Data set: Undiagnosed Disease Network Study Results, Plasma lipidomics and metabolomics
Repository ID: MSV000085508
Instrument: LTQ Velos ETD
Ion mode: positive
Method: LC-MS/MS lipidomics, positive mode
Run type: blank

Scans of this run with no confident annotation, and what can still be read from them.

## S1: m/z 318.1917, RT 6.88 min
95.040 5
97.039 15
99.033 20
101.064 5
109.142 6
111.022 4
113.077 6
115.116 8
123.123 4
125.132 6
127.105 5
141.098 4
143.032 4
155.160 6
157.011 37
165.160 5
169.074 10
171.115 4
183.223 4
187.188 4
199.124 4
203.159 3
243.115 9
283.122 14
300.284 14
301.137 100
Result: Composition C15H28NO6+; not identified further. This scan alone may not settle the call. Some main peaks are unassigned, so the spectrum may be mixed.

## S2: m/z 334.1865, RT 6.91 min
90.990 18
97.065 94 (C6H9O+)
99.044 100 (C5H7O2+)
101.060 81 (C5H9O2+)
109.065 32 (C7H9O+)
111.082 25 (C7H11O+)
113.060 79 (C6H9O2+)
115.076 54 (C6H11O2+)
118.111 19
120.089 27
123.080 28 (C8H11O+)
131.071 53 (C6H11O3+)
135.047 19
169.086 44 (C9H13O3+)
196.871 18
215.128 76 (C11H19O4+)
240.269 27
241.273 45
261.946 18
316.228 25
Result: Ion C15H28NO7+, likely [M+NH4]+ of C15H24O7; structure open. This scan alone may not settle the call. Estimated probability 0.73.

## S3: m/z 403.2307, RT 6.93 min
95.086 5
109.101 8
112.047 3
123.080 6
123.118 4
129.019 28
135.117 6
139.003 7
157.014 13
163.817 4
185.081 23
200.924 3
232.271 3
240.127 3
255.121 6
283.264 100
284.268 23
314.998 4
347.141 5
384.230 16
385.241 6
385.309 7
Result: Low-mass fragments fit 135.117 C10H15+, 109.101 C8H13+. No confident formula. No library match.

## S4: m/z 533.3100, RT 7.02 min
95.087 22 (C7H11+)
97.065 89 (C6H9O+)
99.044 62 (C5H7O2+)
109.065 44 (C7H9O+)
109.101 38 (C8H13+)
111.081 37 (C7H11O+)
113.060 54 (C6H9O2+)
121.101 38 (C9H13+)
123.042 44
123.080 39 (C8H11O+)
123.117 41 (C9H15+)
133.086 100
137.058 40
167.108 28 (C10H15O2+)
177.114 39
181.082 39
193.084 43
197.079 44
209.076 28
253.139 34
255.120 56
281.779 26
445.356 30
471.419 27
473.358 31
477.259 29
515.413 56
Result: Best ion formula, uncertain: C30H45O8+. Estimated probability 0.51.

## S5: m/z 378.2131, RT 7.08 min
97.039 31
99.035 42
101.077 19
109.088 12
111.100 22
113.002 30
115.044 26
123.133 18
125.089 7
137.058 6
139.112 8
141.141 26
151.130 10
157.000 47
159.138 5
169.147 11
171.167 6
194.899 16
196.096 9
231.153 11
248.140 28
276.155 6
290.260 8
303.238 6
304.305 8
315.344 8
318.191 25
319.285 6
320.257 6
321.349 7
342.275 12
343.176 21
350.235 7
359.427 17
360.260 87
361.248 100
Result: Precursor loses H2O + NH3 to 343.176, C2H4O2 to 318.191. Low-mass fragments fit 97.039 C4H5N2O+. No confident formula. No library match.

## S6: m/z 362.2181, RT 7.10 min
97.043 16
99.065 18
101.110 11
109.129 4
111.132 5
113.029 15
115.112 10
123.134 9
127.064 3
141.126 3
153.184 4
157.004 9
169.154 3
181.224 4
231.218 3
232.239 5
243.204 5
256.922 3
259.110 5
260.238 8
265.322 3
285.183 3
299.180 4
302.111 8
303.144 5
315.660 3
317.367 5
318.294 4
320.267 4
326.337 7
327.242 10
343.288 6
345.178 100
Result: Composition C17H32NO7+; not identified further. This scan alone may not settle the call.

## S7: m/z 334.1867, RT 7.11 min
91.054 37 (C7H7+)
92.058 22
97.065 100 (C6H9O+)
99.044 92 (C5H7O2+)
101.060 53 (C5H9O2+)
109.065 42 (C7H9O+)
111.044 22 (C6H7O2+)
113.060 53 (C6H9O2+)
115.075 21 (C6H11O2+)
131.070 26 (C6H11O3+)
137.097 24 (C9H13O+)
169.087 45 (C9H13O3+)
215.128 60 (C11H19O4+)
240.270 24
241.273 62
316.144 21
331.764 14
Result: Ion C15H28NO7+, likely [M+NH4]+ of C15H24O7; structure open. This scan alone may not settle the call. Estimated probability 0.75.

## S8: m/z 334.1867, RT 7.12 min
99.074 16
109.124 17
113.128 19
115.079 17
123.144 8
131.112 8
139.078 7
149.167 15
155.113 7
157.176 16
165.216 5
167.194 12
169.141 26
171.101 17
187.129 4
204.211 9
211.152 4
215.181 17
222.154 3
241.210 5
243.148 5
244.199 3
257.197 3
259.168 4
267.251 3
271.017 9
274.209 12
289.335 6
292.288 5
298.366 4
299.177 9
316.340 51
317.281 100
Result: Best ion formula, uncertain: C15H28NO7+. This scan alone may not settle the call.

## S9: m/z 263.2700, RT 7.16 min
104.992 19
123.081 3
132.139 100 (C7H18NO+)
203.107 3
217.123 3
217.160 4
245.118 5
245.154 9
245.191 3
245.227 4
Result: Best ion formula, uncertain: C14H35N2O2+. Estimated probability 0.74.

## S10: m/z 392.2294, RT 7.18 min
97.065 100 (C6H9O+)
99.044 98 (C5H7O2+)
101.060 47 (C5H9O2+)
109.065 31 (C7H9O+)
109.102 35 (C8H13+)
111.081 37 (C7H11O+)
113.060 77 (C6H9O2+)
115.076 34 (C6H11O2+)
123.080 41 (C8H11O+)
131.070 33 (C6H11O3+)
131.950 23
137.097 33 (C9H13O+)
149.024 37 (C8H5O3+)
150.027 23
157.088 29 (C11H11N+•)
265.158 19
302.778 20
353.362 18
374.245 35
374.267 34
Result: Best ion formula, uncertain: C18H34NO8+. Estimated probability 0.64.

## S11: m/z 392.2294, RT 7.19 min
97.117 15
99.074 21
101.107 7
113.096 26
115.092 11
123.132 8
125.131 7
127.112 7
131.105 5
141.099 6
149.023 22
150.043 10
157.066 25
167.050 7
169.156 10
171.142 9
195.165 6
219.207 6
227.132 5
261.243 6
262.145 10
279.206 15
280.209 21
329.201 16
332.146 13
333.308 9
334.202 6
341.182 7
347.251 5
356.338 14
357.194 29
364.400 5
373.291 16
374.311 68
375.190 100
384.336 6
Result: Best ion formula, uncertain: C18H34NO8+. This scan alone may not settle the call.

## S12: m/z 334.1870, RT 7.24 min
97.065 100 (C6H9O+)
99.044 81 (C5H7O2+)
101.060 50 (C5H9O2+)
109.065 35 (C7H9O+)
111.044 22 (C6H7O2+)
113.060 48 (C6H9O2+)
115.075 63 (C6H11O2+)
120.090 17
123.081 26 (C8H11O+)
123.117 21 (C9H15+)
126.104 15
127.075 16 (C7H11O2+)
131.071 52 (C6H11O3+)
137.096 25 (C9H13O+)
157.086 32 (C8H13O3+)
169.087 47 (C9H13O3+)
169.950 17
181.173 20
215.129 65 (C11H19O4+)
241.271 60
282.136 17
Result: Ion C15H28NO7+, likely [M+NH4]+ of C15H24O7; structure open. This scan alone may not settle the call. Estimated probability 0.75.

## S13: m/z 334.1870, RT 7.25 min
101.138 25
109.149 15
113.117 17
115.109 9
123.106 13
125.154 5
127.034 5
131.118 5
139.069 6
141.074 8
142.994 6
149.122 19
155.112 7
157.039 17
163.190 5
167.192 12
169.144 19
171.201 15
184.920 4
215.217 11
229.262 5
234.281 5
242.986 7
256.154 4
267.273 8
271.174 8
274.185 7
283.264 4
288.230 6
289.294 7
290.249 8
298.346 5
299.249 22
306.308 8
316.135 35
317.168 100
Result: Composition C15H28NO7+; not identified further. This scan alone may not settle the call.

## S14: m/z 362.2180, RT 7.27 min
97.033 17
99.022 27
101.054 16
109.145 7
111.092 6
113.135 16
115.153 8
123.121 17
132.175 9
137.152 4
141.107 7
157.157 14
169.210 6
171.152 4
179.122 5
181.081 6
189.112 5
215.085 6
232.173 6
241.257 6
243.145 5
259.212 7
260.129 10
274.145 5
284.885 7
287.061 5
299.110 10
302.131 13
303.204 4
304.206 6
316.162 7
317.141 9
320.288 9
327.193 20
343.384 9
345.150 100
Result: Composition C17H32NO7+; not identified further. This scan alone may not settle the call. Some main peaks are unassigned, so the spectrum may be mixed.

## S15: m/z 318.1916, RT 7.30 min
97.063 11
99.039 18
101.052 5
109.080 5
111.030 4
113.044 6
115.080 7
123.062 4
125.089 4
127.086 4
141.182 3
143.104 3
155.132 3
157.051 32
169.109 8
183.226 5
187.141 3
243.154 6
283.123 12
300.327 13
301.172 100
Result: Composition C15H28NO6+; not identified further. This scan alone may not settle the call. Some main peaks are unassigned, so the spectrum may be mixed.
